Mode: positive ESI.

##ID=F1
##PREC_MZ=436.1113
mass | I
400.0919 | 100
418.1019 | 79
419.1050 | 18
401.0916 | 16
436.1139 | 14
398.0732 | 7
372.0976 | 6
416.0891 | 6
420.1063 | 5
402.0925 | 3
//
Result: Neutral losses: H2O to 418.1019, 2 H2O to 400.0919. Elutes at 234 s.

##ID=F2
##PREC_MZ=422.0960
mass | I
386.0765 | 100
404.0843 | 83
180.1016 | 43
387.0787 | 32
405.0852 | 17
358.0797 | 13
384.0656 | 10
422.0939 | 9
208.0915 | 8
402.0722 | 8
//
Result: Candidate ion formulas, none certain: C19H18F2N3O4S+, score 0.23; C18H17FN3O8+, score 0.21. Neutral losses: H2O to 404.0843, 2 H2O to 386.0765, CH2O2 + H2O to 358.0797. Elutes at 235 s.

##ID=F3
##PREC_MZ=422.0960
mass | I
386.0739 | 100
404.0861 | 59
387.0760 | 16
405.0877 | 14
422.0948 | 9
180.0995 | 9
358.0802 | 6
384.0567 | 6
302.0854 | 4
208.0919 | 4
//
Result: Best ion formula, uncertain: C21H16N3O7+. Elutes at 236 s.
Peak assignments: 358.0802 = C20H12N3O4+; 386.0739 = C21H12N3O5+; 404.0861 = C21H14N3O6+; 422.0948 = C21H16N3O7+ (precursor)

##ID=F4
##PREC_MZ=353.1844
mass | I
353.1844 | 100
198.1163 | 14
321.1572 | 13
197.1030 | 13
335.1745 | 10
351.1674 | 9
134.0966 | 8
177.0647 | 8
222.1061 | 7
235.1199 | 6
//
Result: Likely formula C21H24N2O3 ([M+H]+, ion C21H25N2O3+). Elutes at 237 s.
Peak assignments: 134.0966 = C9H12N+; 177.0647 = C9H9N2O2+; 197.1030 = C10H15NO3+•; 235.1199 = C13H17NO3+•; 321.1572 = C20H21N2O2+; 335.1745 = C21H23N2O2+; 353.1844 = C21H25N2O3+ (precursor)
Ranked candidates for C21H24N2O3 [M+H]+: 35% COC(=O)C1C(O)CCC2CN3CC=c4c([nH]c5ccccc45)=C3CC21; 65% none of these

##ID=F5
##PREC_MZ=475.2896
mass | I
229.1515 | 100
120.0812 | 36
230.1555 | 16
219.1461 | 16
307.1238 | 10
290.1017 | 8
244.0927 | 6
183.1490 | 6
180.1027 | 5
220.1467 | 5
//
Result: Likely formula C25H38N4O5 ([M+H]+, ion C25H39N4O5+). Some main peaks are unassigned, so the spectrum may be mixed. Elutes at 238 s.

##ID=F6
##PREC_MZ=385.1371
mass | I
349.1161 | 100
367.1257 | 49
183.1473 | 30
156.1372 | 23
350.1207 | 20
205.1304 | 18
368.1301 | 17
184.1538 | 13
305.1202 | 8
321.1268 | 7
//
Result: Neutral losses: H2O to 367.1257, 2 H2O to 349.1161. Elutes at 239 s.

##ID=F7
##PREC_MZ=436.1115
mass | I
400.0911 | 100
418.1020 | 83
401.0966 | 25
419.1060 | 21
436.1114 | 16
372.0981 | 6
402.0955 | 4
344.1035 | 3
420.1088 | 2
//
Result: Candidate ion formulas, none certain: C22H18N3O7+, score 0.63. The first would be C22H17N3O7 as [M+H]+. Assuming C22H18N3O7+: fragment formulas: 418.1020 C22H16N3O6+, 400.0911 C22H14N3O5+, 372.0981 C21H14N3O4+. Neutral losses: H2O to 418.1020, 2 H2O to 400.0911. Elutes at 240 s.

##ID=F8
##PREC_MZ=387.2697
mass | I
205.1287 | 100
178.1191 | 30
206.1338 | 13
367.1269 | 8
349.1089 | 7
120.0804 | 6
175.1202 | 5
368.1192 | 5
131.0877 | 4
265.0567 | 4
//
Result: Composition C20H36N4NaO2+; not identified further. This scan alone may not settle the call. Elutes at 242 s.
Peak assignments: 120.0804 = C8H10N+; 175.1202 = C9H16N2Na+; 178.1191 = C9H17NNaO+; 205.1287 = C10H18N2NaO+

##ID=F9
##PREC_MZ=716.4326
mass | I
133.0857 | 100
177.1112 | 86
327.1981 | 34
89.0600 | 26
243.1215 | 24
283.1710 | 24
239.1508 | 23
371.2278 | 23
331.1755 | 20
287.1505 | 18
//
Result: Candidate ion formulas, none certain: C40H62NO10+, score 0.20. Fragments with one fitting formula: 89.0600 C4H9O2+. Elutes at 242 s.

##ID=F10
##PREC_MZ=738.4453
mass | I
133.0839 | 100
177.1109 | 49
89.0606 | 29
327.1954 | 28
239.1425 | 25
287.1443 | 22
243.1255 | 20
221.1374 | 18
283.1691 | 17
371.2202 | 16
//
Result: Not annotated. Elutes at 242 s.

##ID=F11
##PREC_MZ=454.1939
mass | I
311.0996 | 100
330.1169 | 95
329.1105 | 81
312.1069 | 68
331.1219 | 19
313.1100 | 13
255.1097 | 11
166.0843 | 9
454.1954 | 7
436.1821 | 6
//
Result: Unknown. Elutes at 243 s.

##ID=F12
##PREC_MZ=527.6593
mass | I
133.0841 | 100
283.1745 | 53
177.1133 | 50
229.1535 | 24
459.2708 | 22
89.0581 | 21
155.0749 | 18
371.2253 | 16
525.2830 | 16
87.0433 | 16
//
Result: Fragments with one fitting formula: 89.0581 C4H9O2+, 87.0433 C4H7O2+. Elutes at 246 s.

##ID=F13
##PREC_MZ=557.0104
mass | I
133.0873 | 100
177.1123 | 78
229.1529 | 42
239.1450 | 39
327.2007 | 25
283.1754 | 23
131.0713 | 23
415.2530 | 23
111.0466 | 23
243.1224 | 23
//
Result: No annotation. Elutes at 248 s.

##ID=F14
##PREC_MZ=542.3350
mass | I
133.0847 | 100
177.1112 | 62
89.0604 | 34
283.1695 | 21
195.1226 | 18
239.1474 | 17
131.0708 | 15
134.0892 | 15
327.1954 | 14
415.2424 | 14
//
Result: Fragments with one fitting formula: 89.0604 C4H9O2+. Elutes at 250 s.

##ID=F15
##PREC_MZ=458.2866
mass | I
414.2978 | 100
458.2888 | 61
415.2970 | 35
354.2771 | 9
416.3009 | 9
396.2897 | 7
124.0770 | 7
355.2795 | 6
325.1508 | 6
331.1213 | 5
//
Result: Best ion formula, uncertain: C27H40NO5+. Elutes at 254 s.
Peak assignments: 354.2771 = C24H36NO+; 396.2897 = C26H38NO2+; 414.2978 = C26H40NO3+; 458.2888 = C27H40NO5+ (precursor)

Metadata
Listed for the study as a whole: Homo sapiens, Bacteria
Acquired on: Orbitrap Fusion
Preparation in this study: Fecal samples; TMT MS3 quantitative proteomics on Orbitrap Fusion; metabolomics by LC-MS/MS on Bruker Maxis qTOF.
Data set: UC Severity Multiomics MSV000082094
